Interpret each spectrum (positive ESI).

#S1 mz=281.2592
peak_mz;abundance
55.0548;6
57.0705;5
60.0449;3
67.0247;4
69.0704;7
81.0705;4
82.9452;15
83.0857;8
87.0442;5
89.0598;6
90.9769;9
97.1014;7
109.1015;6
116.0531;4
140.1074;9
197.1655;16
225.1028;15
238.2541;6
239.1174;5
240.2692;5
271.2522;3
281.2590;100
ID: Ion formula C17H33N2O+; adduct and structure open. This scan alone may not settle the call. tR 6.0 min.

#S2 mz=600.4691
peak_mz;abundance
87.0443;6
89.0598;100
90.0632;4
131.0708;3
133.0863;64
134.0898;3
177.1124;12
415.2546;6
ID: [M+NH4]+ of C30H62O10; probably Polidocanol, CCCCCCCCCCCCOCCOCCOCCOCCOCCOCCOCCOCCOCCO or a near isomer. Class: Organooxygen compounds. tR 5.9 min.
Ranked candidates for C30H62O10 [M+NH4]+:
  Polidocanol, CCCCCCCCCCCCOCCOCCOCCOCCOCCOCCOCCOCCOCCO, p=85%
  none of these, p=15%
Peak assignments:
  415.2546 = C18H39O10+ (loss of C12H27N)
  177.1124 = C8H17O4+
  133.0863 = C6H13O3+
  89.0598 = C4H9O2+
  87.0443 = C4H7O2+

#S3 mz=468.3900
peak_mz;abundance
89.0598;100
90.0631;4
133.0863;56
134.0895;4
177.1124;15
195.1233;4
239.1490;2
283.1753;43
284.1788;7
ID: C24H54NO7+; most likely C24H50O7 as [M+NH4]+. No structure assigned. Class: Organooxygen compounds. tR 5.9 min.
Ranked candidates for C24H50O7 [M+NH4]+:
  Hexaethylene glycol monododecyl ether, CCCCCCCCCCCCOCCOCCOCCOCCOCCOCCO, p=38%
  CCCCCCCCCCC(C)OCCOCCOCCOCCOCCOCCO (in silico), p=5%
  none of these, p=57%
Peak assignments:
  283.1753 = C12H27O7+ (loss of C12H27N)

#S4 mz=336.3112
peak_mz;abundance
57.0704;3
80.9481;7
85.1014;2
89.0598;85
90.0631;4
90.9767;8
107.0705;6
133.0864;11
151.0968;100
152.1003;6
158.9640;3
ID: [M+NH4]+ of C18H38O4; probably Triethylene Glycol Monododecyl Ether, CCCCCCCCCCCCOCCOCCOCCO or a near isomer. Class: Organooxygen compounds. tR 6.0 min.
Ranked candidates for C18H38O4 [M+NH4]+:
  Triethylene Glycol Monododecyl Ether, CCCCCCCCCCCCOCCOCCOCCO, p=78%
  2-[2-(2-dodecan-2-yloxyethoxy)ethoxy]ethanol, CCCCCCCCCCC(C)OCCOCCOCCO, p=5%
  2-[2-(2-dodecan-3-yloxyethoxy)ethoxy]ethanol, CCCCCCCCCC(CC)OCCOCCOCCO, p=4%
  none of these, p=13%
Peak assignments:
  151.0968 = C6H15O4+ (loss of C12H27N)
  107.0705 = C4H11O3+

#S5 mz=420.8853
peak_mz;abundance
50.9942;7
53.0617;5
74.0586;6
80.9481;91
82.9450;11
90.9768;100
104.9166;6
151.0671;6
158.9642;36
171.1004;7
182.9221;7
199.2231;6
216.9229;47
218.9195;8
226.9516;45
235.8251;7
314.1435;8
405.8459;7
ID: Likely inorganic or metal-containing ion. tR 5.9 min.

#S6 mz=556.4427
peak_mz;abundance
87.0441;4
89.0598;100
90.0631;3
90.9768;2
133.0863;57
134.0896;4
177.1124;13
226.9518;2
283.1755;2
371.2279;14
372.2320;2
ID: [M+NH4]+ of C28H58O9; probably Octaethylene glycol monododecyl ether, CCCCCCCCCCCCOCCOCCOCCOCCOCCOCCOCCOCCO or a near isomer. Class: Organooxygen compounds. tR 5.9 min.
Ranked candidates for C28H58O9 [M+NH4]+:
  Octaethylene glycol monododecyl ether, CCCCCCCCCCCCOCCOCCOCCOCCOCCOCCOCCOCCO, p=74%
  none of these, p=26%
Peak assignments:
  371.2279 = C16H35O9+ (loss of C12H27N)
  177.1124 = C8H17O4+
  133.0863 = C6H13O3+
  89.0598 = C4H9O2+

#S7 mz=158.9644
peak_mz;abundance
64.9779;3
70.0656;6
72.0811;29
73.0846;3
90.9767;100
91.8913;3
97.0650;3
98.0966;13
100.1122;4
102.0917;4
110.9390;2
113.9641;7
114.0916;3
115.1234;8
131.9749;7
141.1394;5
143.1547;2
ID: Likely inorganic or metal-containing ion. This scan alone may not settle the call. tR 6.0 min.

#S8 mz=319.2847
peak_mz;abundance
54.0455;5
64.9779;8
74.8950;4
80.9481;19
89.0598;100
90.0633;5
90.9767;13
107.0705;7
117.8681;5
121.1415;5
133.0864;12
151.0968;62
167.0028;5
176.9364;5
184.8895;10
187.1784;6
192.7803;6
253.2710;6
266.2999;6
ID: [M+H]+ of C18H38O4; probably Triethylene Glycol Monododecyl Ether, CCCCCCCCCCCCOCCOCCOCCO or a near isomer. Class: Organooxygen compounds. This scan alone may not settle the call. tR 6.0 min.
Ranked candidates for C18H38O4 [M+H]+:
  Triethylene Glycol Monododecyl Ether, CCCCCCCCCCCCOCCOCCOCCO, p=73%
  none of these, p=27%
Peak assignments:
  151.0968 = C6H15O4+ (loss of C12H24)
  107.0705 = C4H11O3+

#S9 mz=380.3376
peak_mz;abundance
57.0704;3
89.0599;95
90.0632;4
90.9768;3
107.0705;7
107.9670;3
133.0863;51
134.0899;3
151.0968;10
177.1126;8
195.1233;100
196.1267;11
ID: [M+NH4]+ of C20H42O5; a weak lead is 3,6,9,12-Tetraoxatetracosan-1-ol, CCCCCCCCCCCCOCCOCCOCCOCCO or something close to it. Class: Organooxygen compounds. tR 6.0 min.
Ranked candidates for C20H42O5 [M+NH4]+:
  3,6,9,12-Tetraoxatetracosan-1-ol, CCCCCCCCCCCCOCCOCCOCCOCCO, p=69%
  2-[2-[2-(2-dodecan-2-yloxyethoxy)ethoxy]ethoxy]ethanol, CCCCCCCCCCC(C)OCCOCCOCCOCCO, p=9%
  2-[2-[2-(2-dodecan-3-yloxyethoxy)ethoxy]ethoxy]ethanol, CCCCCCCCCC(CC)OCCOCCOCCOCCO, p=6%
  none of these, p=16%
Peak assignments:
  195.1233 = C8H19O5+ (loss of C12H27N)
  151.0968 = C6H15O4+
  107.0705 = C4H11O3+

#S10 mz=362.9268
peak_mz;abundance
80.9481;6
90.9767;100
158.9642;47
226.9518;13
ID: Probably not a sample metabolite as such: salt cluster ion, C5H5O10Na6+. tR 5.9 min.

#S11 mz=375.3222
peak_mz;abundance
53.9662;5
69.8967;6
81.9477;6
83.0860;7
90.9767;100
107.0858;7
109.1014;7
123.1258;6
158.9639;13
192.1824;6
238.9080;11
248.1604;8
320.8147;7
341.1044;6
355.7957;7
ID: Small ions: 109.1014 C8H13+, 107.0858 C8H11+, 83.0860 C6H11+. tR 5.9 min.

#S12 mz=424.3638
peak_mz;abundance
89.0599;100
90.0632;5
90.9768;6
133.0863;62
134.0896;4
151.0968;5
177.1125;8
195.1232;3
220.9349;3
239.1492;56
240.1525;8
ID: [M+NH4]+ of C22H46O6; probably Laureth-5, CCCCCCCCCCCCOCCOCCOCCOCCOCCO or a near isomer. Class: Organooxygen compounds. tR 6.0 min.
Ranked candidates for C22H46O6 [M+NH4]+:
  Laureth-5, CCCCCCCCCCCCOCCOCCOCCOCCOCCO, p=49%
  CCCCCCCCCCC(C)OCCOCCOCCOCCOCCO, p=17%
  CCCCCCCCCC(CC)OCCOCCOCCOCCOCCO, p=9%
  CCCCCCCC(CCCC)OCCOCCOCCOCCOCCO, p=4%
  none of these, p=21%
Peak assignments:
  239.1492 = C10H23O6+ (loss of C12H27N)
  151.0968 = C6H15O4+

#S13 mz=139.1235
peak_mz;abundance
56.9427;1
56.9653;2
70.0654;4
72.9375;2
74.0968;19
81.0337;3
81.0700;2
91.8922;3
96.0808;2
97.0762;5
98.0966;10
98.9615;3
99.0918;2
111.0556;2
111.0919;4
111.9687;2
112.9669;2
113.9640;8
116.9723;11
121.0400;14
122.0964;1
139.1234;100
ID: Tentative composition C8H15N2+. This spectrum alone may not be enough to confirm it. tR 5.9 min.

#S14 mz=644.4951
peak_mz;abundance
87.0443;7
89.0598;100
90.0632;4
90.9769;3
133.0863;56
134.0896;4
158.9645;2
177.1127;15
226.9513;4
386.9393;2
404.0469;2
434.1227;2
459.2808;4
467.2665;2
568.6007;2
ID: C32H70NO11+; most likely C32H66O11 as [M+NH4]+. No structure assigned. Class: Organooxygen compounds. tR 5.9 min.
Ranked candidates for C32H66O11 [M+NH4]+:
  CCCCCCCCCCCCOCCOCCOCCOCCOCCOCCOCCOCCOCCOCCO, p=37%
  CC(C)CC(C)CC(CC(C)C)OCCOCCOCCOCCOCCOCCOCCOCCOCCOCCO, p=6%
  CCCCCCCCCCC(C)OCCOCCOCCOCCOCCOCCOCCOCCOCCOCCO (in silico), p=4%
  none of these, p=53%
Peak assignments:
  177.1127 = C8H17O4+
  133.0863 = C6H13O3+
  89.0598 = C4H9O2+
  87.0443 = C4H7O2+

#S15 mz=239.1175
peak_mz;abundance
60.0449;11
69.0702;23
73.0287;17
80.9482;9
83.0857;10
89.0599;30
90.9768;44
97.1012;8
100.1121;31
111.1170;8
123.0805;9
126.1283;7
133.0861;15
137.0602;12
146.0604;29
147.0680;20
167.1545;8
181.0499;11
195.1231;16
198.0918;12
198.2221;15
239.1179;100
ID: Tentative composition C15H15N2O+. This spectrum alone may not be enough to confirm it. tR 6.0 min.

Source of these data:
Organism: Homo sapiens
Instrument: Q Exactive
This injection: material: serum
Dataset: U19 T1000 Serum Untargeted Metabolomics
